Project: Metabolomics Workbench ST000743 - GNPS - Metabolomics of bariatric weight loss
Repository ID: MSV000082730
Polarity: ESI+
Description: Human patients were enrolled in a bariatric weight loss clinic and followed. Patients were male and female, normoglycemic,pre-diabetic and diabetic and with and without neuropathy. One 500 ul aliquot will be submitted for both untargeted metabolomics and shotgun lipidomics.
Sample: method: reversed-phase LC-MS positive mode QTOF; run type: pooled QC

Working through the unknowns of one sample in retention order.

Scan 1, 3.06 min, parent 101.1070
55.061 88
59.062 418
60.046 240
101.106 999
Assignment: The ion is C5H13N2+. A better scan would help confirm this.

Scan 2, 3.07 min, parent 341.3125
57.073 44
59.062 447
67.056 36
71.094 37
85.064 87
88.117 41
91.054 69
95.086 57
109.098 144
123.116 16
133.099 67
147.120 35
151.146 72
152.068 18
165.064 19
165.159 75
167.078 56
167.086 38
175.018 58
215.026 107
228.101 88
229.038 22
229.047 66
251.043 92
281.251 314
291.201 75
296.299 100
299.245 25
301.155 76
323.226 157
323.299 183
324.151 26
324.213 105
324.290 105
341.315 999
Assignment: Mass differences fit H2O to 323.299. By mass alone: 95.086 C7H11+, 91.054 C7H7+. Commonly read as 91.054 (benzyl or tropylium), though other structures fit. No confident formula. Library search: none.

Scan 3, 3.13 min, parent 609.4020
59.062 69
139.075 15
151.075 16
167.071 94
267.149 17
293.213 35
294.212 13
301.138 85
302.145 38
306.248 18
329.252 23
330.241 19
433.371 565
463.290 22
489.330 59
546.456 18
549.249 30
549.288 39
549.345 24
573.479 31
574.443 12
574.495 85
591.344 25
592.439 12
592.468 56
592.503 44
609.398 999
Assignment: Best ion formula, uncertain: C34H57O9+.

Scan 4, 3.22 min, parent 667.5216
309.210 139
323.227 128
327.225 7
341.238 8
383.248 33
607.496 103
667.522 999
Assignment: Mass differences fit C2H4O2 to 607.496. Formula candidates: C36H77O6P2+, score 0.26. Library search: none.

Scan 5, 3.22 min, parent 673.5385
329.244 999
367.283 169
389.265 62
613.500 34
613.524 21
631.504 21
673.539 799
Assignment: Formula candidates: C37H73N2O8+, score 0.14. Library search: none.

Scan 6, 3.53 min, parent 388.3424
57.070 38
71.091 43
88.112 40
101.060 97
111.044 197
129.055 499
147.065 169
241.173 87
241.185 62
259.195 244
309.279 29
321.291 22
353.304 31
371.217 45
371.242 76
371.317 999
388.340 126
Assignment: Likely Di(2-ethylhexyl) adipate, CCCCC(CC)COC(=O)CCCCC(=O)OCC(CC)CCCC (C22H42O4, [M+NH4]+). Likely class: Fatty Acyls.
Ranked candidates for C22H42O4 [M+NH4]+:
Di(2-ethylhexyl) adipate, CCCCC(CC)COC(=O)CCCCC(=O)OCC(CC)CCCC (84%)
Dioctyl adipate, CCCCCCCCOC(=O)CCCCC(=O)OCCCCCCCC (7%)
something else (9%)
Peak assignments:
101.060 C5H9O2+
111.044 C6H7O2+
129.055 C6H9O3+
147.065 C6H11O4+
371.317 C22H43O4+
388.340 precursor

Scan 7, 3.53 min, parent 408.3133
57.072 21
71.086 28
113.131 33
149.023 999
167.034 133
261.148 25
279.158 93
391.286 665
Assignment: Likely formula C24H38O4 ([M+NH4]+, ion C24H42NO4+). Likely class: Benzene and substituted derivatives.
Ranked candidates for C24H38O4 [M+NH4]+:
Bis(2-ethylhexyl) terephthalate, CCCCC(CC)COC(=O)c1ccc(C(=O)OCC(CC)CCCC)cc1 (30%)
bis(2-ethylhexyl) benzene-1,3-dicarboxylate, CCCCC(CC)COC(=O)c1cccc(C(=O)OCC(CC)CCCC)c1 (9%)
dioctyl benzene-1,4-dicarboxylate, CCCCCCCCOC(=O)c1ccc(C(=O)OCCCCCCCC)cc1 (6%)
bis(6-methylheptyl) benzene-1,3-dicarboxylate, CC(C)CCCCCOC(=O)c1cccc(C(=O)OCCCCCC(C)C)c1 (4%)
dioctyl benzene-1,3-dicarboxylate, CCCCCCCCOC(=O)c1cccc(C(=O)OCCCCCCCC)c1 (4%)
something else (47%)
Peak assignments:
149.023 C8H5O3+
167.034 C8H7O4+
279.158 C16H23O4+
391.286 C24H39O4+

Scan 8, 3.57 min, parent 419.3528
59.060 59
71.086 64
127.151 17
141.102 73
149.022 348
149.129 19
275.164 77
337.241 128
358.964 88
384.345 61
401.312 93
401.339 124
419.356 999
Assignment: Mass differences fit H2O to 401.339. By mass alone: 71.086 C5H11+, 59.060 C2H7N2+. No confident formula. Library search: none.

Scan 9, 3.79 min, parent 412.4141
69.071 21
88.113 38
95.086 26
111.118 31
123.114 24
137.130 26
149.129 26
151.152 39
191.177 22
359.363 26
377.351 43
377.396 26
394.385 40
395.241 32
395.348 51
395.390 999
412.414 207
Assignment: Formula candidates: C26H54NO2+, score 0.66. The first would be C26H53NO2 as [M+H]+. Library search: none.

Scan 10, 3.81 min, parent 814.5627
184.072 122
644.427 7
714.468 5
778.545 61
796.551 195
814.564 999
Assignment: Best ion formula, uncertain: C44H81NO10P+. Likely class: Glycerophospholipids.
Peak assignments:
184.072 C5H15NO4P+
796.551 C44H79NO9P+
814.564 precursor

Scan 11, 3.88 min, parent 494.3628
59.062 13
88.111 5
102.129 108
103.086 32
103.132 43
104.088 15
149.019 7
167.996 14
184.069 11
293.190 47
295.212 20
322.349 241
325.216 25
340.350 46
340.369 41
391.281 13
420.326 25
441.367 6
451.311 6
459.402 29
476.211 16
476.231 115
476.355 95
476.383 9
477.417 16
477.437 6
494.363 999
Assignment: The ion is C25H53NO6P+. A better scan would help confirm this.

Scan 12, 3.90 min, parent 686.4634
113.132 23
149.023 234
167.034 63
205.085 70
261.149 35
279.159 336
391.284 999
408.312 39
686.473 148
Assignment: Best ion formula, uncertain: C40H64NO8+. This ion alone may not settle the call.
Peak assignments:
149.023 C8H5O3+
167.034 C8H7O4+
205.085 C12H13O3+
279.159 C16H23O4+
391.284 C24H39O4+

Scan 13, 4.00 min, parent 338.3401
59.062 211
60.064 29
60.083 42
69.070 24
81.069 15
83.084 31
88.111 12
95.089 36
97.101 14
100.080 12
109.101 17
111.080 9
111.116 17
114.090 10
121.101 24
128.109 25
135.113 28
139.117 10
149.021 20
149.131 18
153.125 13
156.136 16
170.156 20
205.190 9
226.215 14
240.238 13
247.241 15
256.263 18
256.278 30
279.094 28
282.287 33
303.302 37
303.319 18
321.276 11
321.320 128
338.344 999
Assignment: Mass differences fit H2O + NH3 to 303.302. By mass alone: 121.101 C9H13+, 109.101 C8H13+, 97.101 C7H13+, 88.111 C5H14N+, 81.069 C6H9+, 69.070 C5H9+. No confident formula. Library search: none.

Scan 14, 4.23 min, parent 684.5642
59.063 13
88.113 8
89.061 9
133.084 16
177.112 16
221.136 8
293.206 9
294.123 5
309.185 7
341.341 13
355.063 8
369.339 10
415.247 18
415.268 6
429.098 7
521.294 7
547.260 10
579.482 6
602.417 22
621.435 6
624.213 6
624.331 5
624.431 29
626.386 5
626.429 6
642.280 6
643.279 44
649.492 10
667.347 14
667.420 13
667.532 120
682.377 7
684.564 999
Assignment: Best ion formula, uncertain: C36H78NO10+. A better scan would help confirm this.

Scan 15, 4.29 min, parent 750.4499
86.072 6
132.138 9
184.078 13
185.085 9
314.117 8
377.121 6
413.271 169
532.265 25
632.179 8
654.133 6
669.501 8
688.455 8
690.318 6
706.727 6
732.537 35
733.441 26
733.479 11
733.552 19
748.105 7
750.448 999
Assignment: [M+Na]+ of C44H61N3O6; best candidate, uncertain: CC(C)(C)c1cc(Cn2c(=O)n(Cc3cc(C(C)(C)C)c(O)c(C(C)(C)C)c3)c(=O)n(Cc3cc(C(C)(C)C)c(O)c(C(C)(C)C)c3)c2=O)ccc1O. Likely class: Benzene and substituted derivatives. This ion alone may not settle the call.
Peak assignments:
132.138 C7H18NO+
314.117 C21H16NO2+
532.265 C30H39NNaO6+
733.441 C44H60N3NaO5+•
750.448 precursor

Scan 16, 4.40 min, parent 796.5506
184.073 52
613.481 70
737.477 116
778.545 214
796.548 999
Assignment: Best ion formula, uncertain: C44H79NO9P+.
Peak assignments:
184.073 C5H15NO4P+
737.477 C41H70O9P+
796.548 precursor
